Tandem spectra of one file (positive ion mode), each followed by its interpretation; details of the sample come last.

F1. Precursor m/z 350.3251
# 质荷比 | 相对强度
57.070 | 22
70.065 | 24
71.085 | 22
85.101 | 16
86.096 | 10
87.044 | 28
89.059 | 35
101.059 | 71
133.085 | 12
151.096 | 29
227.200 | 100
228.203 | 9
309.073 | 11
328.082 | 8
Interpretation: Assigned ions: 151.096 C6H15O4+, 101.059 C5H9O2+, 87.044 C4H7O2+, 85.101 C6H13+, 71.085 C5H11+, 57.070 C4H9+. Ion formula probably C19H44NO4+. Likely class: Organooxygen compounds. Estimated probability 0.88. Observed at 8.5 min.

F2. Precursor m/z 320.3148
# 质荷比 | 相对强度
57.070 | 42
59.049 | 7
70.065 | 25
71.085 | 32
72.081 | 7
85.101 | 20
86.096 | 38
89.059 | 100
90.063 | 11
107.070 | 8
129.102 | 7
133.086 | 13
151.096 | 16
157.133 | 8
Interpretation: Ion formula probably C18H42NO3+. This spectrum alone may not be enough to confirm it. Estimated probability 0.60. Observed at 8.3 min.

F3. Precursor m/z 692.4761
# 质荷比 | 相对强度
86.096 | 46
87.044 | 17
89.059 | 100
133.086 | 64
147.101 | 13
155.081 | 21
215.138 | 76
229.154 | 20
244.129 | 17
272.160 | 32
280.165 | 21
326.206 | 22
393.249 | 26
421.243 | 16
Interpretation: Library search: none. No formula scored well. Fragments with one fitting formula: 155.081 C7H11N2O2+, 147.101 C7H15O3+, 133.086 C6H13O3+, 89.059 C4H9O2+, 87.044 C4H7O2+, 86.096 C5H12N+. Commonly read as 133.086 (polyethylene glycol unit), 89.059 (polyethylene glycol unit), 86.096 (leucine or isoleucine immonium), though other structures fit. Observed at 8.4 min.

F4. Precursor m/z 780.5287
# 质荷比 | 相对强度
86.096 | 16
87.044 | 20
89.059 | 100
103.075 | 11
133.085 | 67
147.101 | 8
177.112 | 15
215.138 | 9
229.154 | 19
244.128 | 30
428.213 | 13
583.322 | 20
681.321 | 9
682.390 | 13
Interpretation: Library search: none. No formula scored well. Fragments with one fitting formula: 147.101 C7H15O3+, 133.085 C6H13O3+, 103.075 C5H11O2+, 89.059 C4H9O2+, 87.044 C4H7O2+, 86.096 C5H12N+. Commonly read as 133.085 (polyethylene glycol unit), 89.059 (polyethylene glycol unit), 86.096 (leucine or isoleucine immonium), though other structures fit. Observed at 8.5 min.

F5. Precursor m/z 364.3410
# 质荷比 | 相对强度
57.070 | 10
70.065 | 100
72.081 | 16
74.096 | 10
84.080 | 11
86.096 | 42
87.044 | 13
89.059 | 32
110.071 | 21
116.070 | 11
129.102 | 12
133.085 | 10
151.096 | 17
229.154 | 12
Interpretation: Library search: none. No formula scored well. Fragments with one fitting formula: 151.096 C6H15O4+, 129.102 C6H13N2O+, 110.071 C5H8N3+, 89.059 C4H9O2+, 87.044 C4H7O2+, 86.096 C5H12N+, 72.081 C4H10N+, 70.065 C4H8N+. Commonly read as 110.071 (histidine immonium), 89.059 (polyethylene glycol unit), 86.096 (leucine or isoleucine immonium), though other structures fit. Observed at 8.2 min.

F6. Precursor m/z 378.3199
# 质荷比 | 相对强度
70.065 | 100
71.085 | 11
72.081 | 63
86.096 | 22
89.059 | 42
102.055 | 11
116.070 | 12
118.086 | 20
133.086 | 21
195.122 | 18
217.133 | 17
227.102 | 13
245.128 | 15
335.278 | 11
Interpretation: Ion formula probably C20H44NO5+. A better scan would help confirm this. Estimated probability 0.71. Observed at 8.3 min.

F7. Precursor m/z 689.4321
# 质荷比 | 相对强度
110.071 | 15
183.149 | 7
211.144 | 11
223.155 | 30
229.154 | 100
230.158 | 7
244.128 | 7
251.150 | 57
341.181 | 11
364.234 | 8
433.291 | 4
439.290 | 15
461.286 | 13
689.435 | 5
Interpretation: Peaks explained: 251.150 C12H19N4O2+, 229.154 C11H21N2O3+. [M+H]+ of C34H56N8O7; a weak lead is CC(C)CC(NC(=O)C1CCCN1C(=O)C(CC(C)C)NC(=O)C1CCCN1C(=O)C(CC(C)C)NC(=O)C(N)Cc1cnc[nH]1)C(=O)O or something close to it. Estimated probability 0.51. Observed at 8.0 min.
Ranked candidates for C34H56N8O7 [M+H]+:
CC(C)CC(NC(=O)C1CCCN1C(=O)C(CC(C)C)NC(=O)C1CCCN1C(=O)C(CC(C)C)NC(=O)C(N)Cc1cnc[nH]1)C(=O)O 0.31
CC(C)CC(N)C(=O)NC(Cc1cnc[nH]1)C(=O)NC(CC(C)C)C(=O)N1CCCC1C(=O)NC(CC(C)C)C(=O)N1CCCC1C(=O)O 0.04
other 0.65

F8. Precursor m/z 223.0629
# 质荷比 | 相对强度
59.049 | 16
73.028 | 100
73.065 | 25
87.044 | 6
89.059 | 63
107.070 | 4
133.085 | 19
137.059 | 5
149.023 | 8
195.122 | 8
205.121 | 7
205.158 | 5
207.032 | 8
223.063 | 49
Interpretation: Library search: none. No formula scored well. Fragments with one fitting formula: 133.085 C6H13O3+, 89.059 C4H9O2+, 87.044 C4H7O2+, 73.065 C4H9O+, 73.028 C3H5O2+, 59.049 C3H7O+. Commonly read as 133.085 (polyethylene glycol unit), 89.059 (polyethylene glycol unit), though other structures fit. Observed at 8.5 min.

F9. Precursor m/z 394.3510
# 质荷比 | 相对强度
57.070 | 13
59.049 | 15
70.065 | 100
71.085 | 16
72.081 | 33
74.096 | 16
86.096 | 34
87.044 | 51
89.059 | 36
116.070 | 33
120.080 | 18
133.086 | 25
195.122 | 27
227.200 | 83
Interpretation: Assigned ions: 195.122 C8H19O5+, 87.044 C4H7O2+, 71.085 C5H11+, 59.049 C3H7O+. Ion formula probably C21H48NO5+. Estimated probability 0.84. Observed at 8.5 min.

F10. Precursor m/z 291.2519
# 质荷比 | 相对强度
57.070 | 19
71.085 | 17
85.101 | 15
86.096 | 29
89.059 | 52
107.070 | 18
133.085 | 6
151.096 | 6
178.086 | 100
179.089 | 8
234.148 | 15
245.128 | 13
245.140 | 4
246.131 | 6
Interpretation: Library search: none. No formula scored well. Fragments with one fitting formula: 151.096 C6H15O4+, 133.085 C6H13O3+, 107.070 C4H11O3+, 89.059 C4H9O2+, 86.096 C5H12N+, 85.101 C6H13+, 71.085 C5H11+, 57.070 C4H9+. Commonly read as 89.059 (polyethylene glycol unit), 86.096 (leucine or isoleucine immonium), though other structures fit. Observed at 8.5 min.

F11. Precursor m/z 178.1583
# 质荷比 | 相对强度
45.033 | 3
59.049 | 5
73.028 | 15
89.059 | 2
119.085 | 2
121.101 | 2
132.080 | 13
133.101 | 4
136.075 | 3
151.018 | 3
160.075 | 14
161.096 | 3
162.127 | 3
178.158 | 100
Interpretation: Ion C12H20N+, likely [M+H]+ of C12H19N; structure open. Observed at 8.5 min.

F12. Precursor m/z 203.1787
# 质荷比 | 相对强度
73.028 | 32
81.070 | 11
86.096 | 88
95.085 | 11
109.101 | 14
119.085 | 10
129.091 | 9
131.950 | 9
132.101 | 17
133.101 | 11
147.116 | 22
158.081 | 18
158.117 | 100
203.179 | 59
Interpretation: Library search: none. No formula scored well. Mass differences fit C4H8 to 147.116. Fragments with one fitting formula: 147.116 C11H15+, 133.101 C10H13+, 119.085 C9H11+, 109.101 C8H13+, 95.085 C7H11+, 81.070 C6H9+. Observed at 8.6 min.

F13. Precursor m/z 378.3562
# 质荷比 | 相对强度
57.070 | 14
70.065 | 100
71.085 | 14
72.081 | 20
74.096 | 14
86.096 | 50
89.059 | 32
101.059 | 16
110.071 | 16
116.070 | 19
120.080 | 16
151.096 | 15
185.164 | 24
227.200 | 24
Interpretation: Ion formula probably C21H48NO4+. This spectrum alone may not be enough to confirm it. Estimated probability 0.64. Observed at 8.4 min.

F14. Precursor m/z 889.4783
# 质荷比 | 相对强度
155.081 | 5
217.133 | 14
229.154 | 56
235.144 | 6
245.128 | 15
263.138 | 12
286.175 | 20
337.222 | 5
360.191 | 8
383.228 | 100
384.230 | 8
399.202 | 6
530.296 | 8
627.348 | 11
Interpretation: Peaks explained: 286.175 C13H24N3O4+, 245.128 C14H17N2O2+, 229.154 C11H21N2O3+, 217.133 C13H17N2O+. [M+H]+ of C46H64N8O10; a weak lead is CCC(C)C(NC(=O)C1CCCN1C(=O)CNC(=O)C1CCCN1C(=O)C(Cc1ccccc1)NC(=O)C1CCCN1C(=O)C(Cc1ccc(O)cc1)NC(=O)C(N)C(C)C)C(=O)O or something close to it. Likely class: Carboxylic acids and derivatives. Estimated probability 0.51. Observed at 7.8 min.
Ranked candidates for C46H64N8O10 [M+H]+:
CCC(C)C(NC(=O)C1CCCN1C(=O)CNC(=O)C1CCCN1C(=O)C(Cc1ccccc1)NC(=O)C1CCCN1C(=O)C(Cc1ccc(O)cc1)NC(=O)C(N)C(C)C)C(=O)O 0.30
other 0.70

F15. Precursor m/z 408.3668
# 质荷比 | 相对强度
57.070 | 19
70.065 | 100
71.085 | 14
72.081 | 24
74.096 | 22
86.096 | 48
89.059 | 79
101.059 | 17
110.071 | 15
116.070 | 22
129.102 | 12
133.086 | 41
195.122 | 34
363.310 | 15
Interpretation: Assigned ions: 195.122 C8H19O5+, 101.059 C5H9O2+, 57.070 C4H9+. Ion formula probably C22H50NO5+. Estimated probability 0.79. Observed at 8.3 min.

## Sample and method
Organism or sample type: Archangium primigenium
MS platform: Orbitrap Fusion
Sample metadata: method: Orbitrap Fusion
Study: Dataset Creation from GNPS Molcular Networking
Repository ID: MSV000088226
